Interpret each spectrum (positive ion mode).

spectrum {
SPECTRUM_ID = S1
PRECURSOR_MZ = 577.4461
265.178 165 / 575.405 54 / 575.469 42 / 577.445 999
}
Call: Tentative composition C33H62NaO6+. A better scan would help confirm this. Retention 662 s.
Peaks: 577.445 precursor | 265.178 C14H26NaO3+

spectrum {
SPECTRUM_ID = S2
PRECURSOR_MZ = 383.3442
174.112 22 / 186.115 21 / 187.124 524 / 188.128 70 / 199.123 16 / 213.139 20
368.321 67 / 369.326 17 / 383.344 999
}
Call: Tentative composition C26H43N2+. Retention 668 s.
Peaks: 383.344 precursor | 368.321 C25H40N2+• | 187.124 C12H15N2+

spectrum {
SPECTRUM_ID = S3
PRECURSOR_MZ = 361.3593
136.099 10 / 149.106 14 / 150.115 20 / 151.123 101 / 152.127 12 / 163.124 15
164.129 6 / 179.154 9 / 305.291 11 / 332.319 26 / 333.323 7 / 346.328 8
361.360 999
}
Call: Candidate ion formulas, none certain: C24H45N2+, score 0.69. Assuming C24H45N2+: fragments: 179.154 C11H19N2+, 163.124 C10H15N2+, 151.123 C9H15N2+. Retention 678 s.

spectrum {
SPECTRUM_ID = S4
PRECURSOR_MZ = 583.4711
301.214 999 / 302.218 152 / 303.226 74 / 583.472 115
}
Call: Tentative composition C36H64NaO4+. Retention 690 s.
Peaks: 583.472 precursor | 301.214 C18H30NaO2+

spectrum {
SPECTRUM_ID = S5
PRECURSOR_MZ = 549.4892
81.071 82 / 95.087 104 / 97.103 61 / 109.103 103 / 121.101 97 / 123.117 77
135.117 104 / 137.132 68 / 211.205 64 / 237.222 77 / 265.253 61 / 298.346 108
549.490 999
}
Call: The ion is C35H65O4+. Retention 709 s.
Peaks: 549.490 precursor | 265.253 C18H33O+ | 237.222 C16H29O+ | 211.205 C14H27O+ | 137.132 C10H17+ | 135.117 C10H15+ | 123.117 C9H15+ | 121.101 C9H13+ | 81.071 C6H9+

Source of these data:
Source given for the study: food metagenome
MS platform: maXis
Sample: extract: ethanol-water (19:1); strain: conventional ground beef; material: ground meat; method: C18 RP-UHPLC, positive ESI, maXis Impact
Title: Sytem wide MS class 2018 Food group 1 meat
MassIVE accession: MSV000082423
